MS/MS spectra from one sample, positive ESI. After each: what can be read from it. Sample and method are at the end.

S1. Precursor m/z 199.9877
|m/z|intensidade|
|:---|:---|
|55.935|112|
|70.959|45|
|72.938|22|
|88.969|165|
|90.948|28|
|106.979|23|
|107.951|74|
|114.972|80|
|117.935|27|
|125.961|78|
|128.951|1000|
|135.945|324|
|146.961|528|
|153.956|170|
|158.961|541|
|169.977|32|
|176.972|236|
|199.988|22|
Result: Reads as inorganic or metal-containing ion. RT = 135 s

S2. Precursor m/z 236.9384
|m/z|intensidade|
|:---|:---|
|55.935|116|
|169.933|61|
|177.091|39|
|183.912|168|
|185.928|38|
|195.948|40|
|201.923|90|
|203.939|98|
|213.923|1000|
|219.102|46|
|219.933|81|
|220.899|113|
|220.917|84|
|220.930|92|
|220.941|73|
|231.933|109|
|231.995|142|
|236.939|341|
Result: Reads as inorganic or metal-containing ion. RT = 135 s

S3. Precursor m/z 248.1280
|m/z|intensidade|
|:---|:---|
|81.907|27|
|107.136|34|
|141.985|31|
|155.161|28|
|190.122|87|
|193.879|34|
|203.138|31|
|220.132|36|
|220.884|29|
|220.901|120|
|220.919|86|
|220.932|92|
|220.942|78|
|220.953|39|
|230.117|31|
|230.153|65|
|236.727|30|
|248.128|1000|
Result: Ion formula C14H18NO3+; adduct and structure open. A better scan would help confirm this. RT = 133 s

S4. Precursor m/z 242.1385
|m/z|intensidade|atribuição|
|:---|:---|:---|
|80.050|38|C5H6N+ (C7H14O4 lost)|
|88.040|99|C3H6NO2+ (C9H14O2 lost)|
|95.086|79|C7H11+ (C5H9NO4 lost)|
|122.097|714|C8H12N+ (C4H8O4 lost)|
|123.081|22||
|126.055|21||
|140.070|17||
|150.091|61|C9H12NO+ (C3H8O3 lost)|
|168.066|25||
|168.102|47|C9H14NO2+ (C3H6O2 lost)|
|182.081|19||
|182.118|858|C10H16NO2+ (C2H4O2 lost)|
|184.133|20||
|210.112|42|C11H16NO3+ (CH4O lost)|
|214.144|17||
|224.092|32||
|224.164|13||
|242.138|1000|precursor|
Result: [M+H]+ of C12H19NO4; a weak lead is C=C(C)C1CNC(C(=O)OC)C1CC(=O)OC or something close to it. Likely class: Carboxylic acids and derivatives. RT = 137 s.
Structure candidates for C12H19NO4 [M+H]+, most likely first: 37% C=C(C)C1CNC(C(=O)OC)C1CC(=O)OC | 63% something else

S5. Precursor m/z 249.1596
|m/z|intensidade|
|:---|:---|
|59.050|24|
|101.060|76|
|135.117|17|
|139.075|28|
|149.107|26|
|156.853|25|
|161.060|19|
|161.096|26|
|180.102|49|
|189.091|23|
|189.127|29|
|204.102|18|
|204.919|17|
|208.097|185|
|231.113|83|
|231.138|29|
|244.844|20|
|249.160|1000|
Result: Ion formula C14H21N2O2+; adduct and structure open. This ion alone may not settle the call. RT = 138 s

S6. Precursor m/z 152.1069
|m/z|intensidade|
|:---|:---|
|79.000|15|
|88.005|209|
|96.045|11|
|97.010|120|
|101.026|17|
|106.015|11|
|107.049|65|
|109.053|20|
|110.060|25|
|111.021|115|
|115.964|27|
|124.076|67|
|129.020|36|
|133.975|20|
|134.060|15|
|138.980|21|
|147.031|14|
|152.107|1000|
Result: C9H14NO+; most likely C9H13NO as [M+H]+. No structure assigned. RT = 127 s

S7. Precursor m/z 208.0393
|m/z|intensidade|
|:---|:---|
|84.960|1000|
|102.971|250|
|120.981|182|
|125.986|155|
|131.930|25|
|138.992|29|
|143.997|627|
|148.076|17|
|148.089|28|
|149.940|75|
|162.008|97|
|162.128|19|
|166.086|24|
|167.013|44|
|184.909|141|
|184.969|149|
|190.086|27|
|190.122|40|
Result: Likely calcium adduct ion: CaC7H10N3O2+. RT = 131 s

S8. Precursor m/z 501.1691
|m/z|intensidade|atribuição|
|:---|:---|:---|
|69.011|21||
|112.095|23||
|140.875|21||
|162.133|21||
|166.901|20||
|194.771|21||
|220.926|89||
|220.943|45||
|220.954|74|C3H2NaO10+|
|220.964|47||
|226.069|120|C8H13NNaO5+|
|226.080|22||
|244.079|43|C8H15NNaO6+|
|298.089|112||
|355.407|25||
|411.135|32||
|429.147|233|C16H26N2NaO10+ (C3H4O2 lost)|
|501.169|1000|precursor|
Result: Likely (NAG)(anNAM)-None, CC(=O)NC1C(OC2C3COC(O3)C(NC(C)=O)C2OC(C)C(=O)O)OC(CO)C(O)C1O (C19H30N2O12, [M+Na]+). A better scan would help confirm this. RT = 124 s.
Structure candidates for C19H30N2O12 [M+Na]+, most likely first: 72% (NAG)(anNAM)-None, CC(=O)NC1C(OC2C3COC(O3)C(NC(C)=O)C2OC(C)C(=O)O)OC(CO)C(O)C1O | 28% something else

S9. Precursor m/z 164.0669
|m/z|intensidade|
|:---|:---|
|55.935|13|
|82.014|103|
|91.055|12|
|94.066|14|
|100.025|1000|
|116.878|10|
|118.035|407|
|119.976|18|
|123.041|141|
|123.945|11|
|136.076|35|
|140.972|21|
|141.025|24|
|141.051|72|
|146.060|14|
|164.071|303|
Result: Likely magnesium adduct ion: MgC6H10N3O+. RT = 133 s

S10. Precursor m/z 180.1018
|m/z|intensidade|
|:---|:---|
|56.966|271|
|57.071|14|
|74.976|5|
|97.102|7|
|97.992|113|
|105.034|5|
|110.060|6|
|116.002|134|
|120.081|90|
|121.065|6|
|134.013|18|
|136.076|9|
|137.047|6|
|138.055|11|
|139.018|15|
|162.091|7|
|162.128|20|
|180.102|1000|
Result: C10H14NO2+; most likely C10H13NO2 as [M+H]+. No structure assigned. RT = 129 s

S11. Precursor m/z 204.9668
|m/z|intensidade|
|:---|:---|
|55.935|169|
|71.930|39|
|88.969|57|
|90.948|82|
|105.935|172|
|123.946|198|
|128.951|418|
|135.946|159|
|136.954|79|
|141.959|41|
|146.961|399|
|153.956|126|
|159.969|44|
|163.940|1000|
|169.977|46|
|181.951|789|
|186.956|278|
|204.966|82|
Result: Reads as inorganic or metal-containing ion. RT = 125 s

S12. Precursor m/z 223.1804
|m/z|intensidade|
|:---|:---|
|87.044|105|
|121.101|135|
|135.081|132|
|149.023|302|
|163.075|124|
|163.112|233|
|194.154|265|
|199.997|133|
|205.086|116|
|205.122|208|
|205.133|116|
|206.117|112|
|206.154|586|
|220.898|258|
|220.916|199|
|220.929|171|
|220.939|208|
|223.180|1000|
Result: C13H23N2O+; most likely C13H22N2O as [M+H]+. No structure assigned. RT = 137 s

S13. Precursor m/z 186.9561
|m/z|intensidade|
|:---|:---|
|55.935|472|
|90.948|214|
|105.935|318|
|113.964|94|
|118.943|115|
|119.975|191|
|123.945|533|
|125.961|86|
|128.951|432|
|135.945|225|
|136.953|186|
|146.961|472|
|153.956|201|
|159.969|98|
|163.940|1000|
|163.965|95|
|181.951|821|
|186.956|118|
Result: Reads as inorganic or metal-containing ion. RT = 126 s

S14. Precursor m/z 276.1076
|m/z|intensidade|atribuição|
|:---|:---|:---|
|81.034|15||
|84.045|36||
|96.045|30||
|97.029|13||
|98.060|54|C5H8NO+ (C6H10O6 lost)|
|109.029|23||
|126.055|207|C6H8NO2+ (C5H10O5 lost)|
|127.039|17||
|138.055|1000|C7H8NO2+ (C4H10O5 lost)|
|144.066|224|C6H10NO3+ (C5H8O4 lost)|
|168.065|237|C8H10NO3+ (C3H8O4 lost)|
|186.076|225|C8H12NO4+ (C3H6O3 lost)|
|276.108|106|precursor|
Result: Likely N-Acetylmuramic Acid, CC(=O)NC1C(O)OC(CO)C(O)C1OC(C)C(=O)O (C11H19NO8, [M+H-H2O]+). Likely class: Organooxygen compounds. RT = 126 s.
Structure candidates, most likely first: 77% N-Acetylmuramic Acid, CC(=O)NC1C(O)OC(CO)C(O)C1OC(C)C(=O)O as [M+H-H2O]+ | 13% CC(O)=NC1C2OCC(O2)C(O)C1OC(C)C(=O)O as [M+H]+ | 10% something else

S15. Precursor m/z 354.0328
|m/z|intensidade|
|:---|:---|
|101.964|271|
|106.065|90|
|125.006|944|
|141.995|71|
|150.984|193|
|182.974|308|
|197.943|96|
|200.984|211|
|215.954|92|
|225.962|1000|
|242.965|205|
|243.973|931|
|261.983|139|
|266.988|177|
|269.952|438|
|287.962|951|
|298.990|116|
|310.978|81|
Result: Reads as inorganic or metal-containing ion. RT = 126 s

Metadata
Source given for the study: environmental samples
Extract: PPL solid-phase extraction
Material: algae extract
Method: laboratory 8
Project: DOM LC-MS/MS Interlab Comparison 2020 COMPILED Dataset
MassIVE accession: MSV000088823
